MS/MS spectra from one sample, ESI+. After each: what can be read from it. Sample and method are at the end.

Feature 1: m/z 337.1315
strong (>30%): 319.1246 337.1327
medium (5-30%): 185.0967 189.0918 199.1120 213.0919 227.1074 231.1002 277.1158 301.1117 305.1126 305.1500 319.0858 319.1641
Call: Losses from the precursor: 2 H2O to 301.1117. RT = 3.0 min

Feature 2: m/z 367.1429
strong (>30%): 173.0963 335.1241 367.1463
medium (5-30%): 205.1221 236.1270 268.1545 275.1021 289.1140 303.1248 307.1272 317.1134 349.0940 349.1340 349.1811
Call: Ion formula probably C21H20FN2O3+. A better scan would help confirm this. RT = 3.0 min

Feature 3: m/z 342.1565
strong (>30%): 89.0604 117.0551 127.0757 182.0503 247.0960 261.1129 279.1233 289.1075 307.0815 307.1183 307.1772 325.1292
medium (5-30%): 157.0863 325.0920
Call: Likely calcium adduct ion: CaC12H30O8+. RT = 3.1 min

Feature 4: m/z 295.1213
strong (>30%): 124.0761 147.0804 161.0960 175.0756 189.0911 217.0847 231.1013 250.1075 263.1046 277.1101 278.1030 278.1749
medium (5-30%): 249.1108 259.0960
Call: Unassigned. RT = 3.1 min

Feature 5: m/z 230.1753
strong (>30%): 130.1229 [C7H16NO+ (piece *N1CCCCC1CCO)] 174.1126 [C8H16NO3+ (piece *OC(=O)N1CCCCC1CCO)] 230.1752 [C12H24NO3+ precursor]
medium (5-30%): 112.1125 [C7H14N+]
Call: Likely Icaridin, CCC(C)OC(=O)N1CCCCC1CCO (C12H23NO3, [M+H]+). Likely class: Piperidines. RT = 3.1 min.
Structure candidates for C12H23NO3 [M+H]+, most likely first: Icaridin, CCC(C)OC(=O)N1CCCCC1CCO, p=0.81; none of these, p=0.19

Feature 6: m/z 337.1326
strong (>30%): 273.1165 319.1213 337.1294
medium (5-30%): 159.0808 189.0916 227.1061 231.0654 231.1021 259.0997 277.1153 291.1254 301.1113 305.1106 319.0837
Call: Likely calcium adduct ion: CaC17H24NO2Na+. RT = 3.2 min

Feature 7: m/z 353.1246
strong (>30%): 229.0857 [C14H13O3+] 289.1086 [C16H17O5+] 335.1166 353.1241 [C17H21O8+ precursor]
medium (5-30%): 201.0909 [C13H13O2+] 205.0873 [C12H13O3+] 243.1004 247.0990 [C14H15O4+] 275.0951 303.0960 307.1204 [C16H19O6+] 317.1388 321.1060 335.1489
Call: Ion formula probably C17H21O8+. A better scan would help confirm this. RT = 3.2 min

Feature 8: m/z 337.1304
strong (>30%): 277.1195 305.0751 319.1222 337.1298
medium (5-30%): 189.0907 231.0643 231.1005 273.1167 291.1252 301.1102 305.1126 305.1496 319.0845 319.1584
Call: Likely calcium adduct ion: CaC14H26O5Na+. RT = 3.2 min

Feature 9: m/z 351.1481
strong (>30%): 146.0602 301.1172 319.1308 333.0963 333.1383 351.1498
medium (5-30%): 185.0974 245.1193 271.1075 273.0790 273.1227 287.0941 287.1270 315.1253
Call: Losses from the precursor: H2O to 333.1383. RT = 3.2 min

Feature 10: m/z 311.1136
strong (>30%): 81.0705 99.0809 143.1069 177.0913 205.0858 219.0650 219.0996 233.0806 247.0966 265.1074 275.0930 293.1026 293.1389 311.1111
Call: Losses from the precursor: 2 H2O to 275.0930. Formula candidates: C15H19O7+ (86% of fragment height). If right, neutral C15H18O7, [M+H]+. Under C15H19O7+: main product ions: 293.1026 C15H17O6+, 275.0930 C15H15O5+, 265.1074 C14H17O5+, 247.0966 C14H15O4+, 233.0806 C13H13O4+, 219.0650 C12H11O4+, 205.0858 C12H13O3+, 177.0913 C11H13O2+, 143.1069 C8H15O2+, 99.0809 C6H11O+, 81.0705 C6H9+. RT = 3.2 min

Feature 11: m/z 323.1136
strong (>30%): 203.0699 217.0859 [C13H13O3+] 222.1132 245.0801 259.0957 305.1049 [C16H17O6+] 305.1405 323.1130 [C16H19O7+ precursor]
medium (5-30%): 185.0965 [C13H13O+] 189.0908 [C12H13O2+] 231.1008 259.1331 277.1080 [C15H17O5+] 291.0932
Call: Ion formula probably C16H19O7+. RT = 3.2 min

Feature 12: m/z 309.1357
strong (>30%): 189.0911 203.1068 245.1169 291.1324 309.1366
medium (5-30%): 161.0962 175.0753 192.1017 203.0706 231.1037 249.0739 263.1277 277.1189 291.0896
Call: Likely calcium adduct ion: CaC13H26O4Na+. RT = 3.2 min

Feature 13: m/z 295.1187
strong (>30%): 161.0964 [C11H13O+] 175.0755 [C11H11O2+] 189.0913 [C12H13O2+] 203.1069 [C13H15O2+] 207.1003 217.0852 231.1017 [C14H15O3+] 235.0594 235.0979 [C13H15O4+] 249.1116 263.1038 277.1086 [C15H17O5+] 295.1190 [C15H19O6+ precursor]
medium (5-30%): 245.0637
Call: Ion formula probably C15H19O6+. RT = 3.3 min

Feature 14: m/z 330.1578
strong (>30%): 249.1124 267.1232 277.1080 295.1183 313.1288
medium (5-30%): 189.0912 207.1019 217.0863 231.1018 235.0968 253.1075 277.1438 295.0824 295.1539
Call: Unassigned. RT = 3.3 min

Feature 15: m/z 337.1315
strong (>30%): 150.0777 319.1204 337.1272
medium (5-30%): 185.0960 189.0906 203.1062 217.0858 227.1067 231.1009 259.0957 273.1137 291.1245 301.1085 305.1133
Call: No confident match or formula. RT = 3.3 min

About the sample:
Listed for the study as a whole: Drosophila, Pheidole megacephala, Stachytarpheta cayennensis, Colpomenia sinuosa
Acquired on: Q Exactive
Preparation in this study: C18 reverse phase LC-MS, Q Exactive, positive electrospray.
Sample: method: C18 reverse phase, positive mode, Q Exactive; latitude and longitude as deposited: 21.63 N, 158.04 W; extract: methanol (100%); material: seawater dissolved organic matter
Title: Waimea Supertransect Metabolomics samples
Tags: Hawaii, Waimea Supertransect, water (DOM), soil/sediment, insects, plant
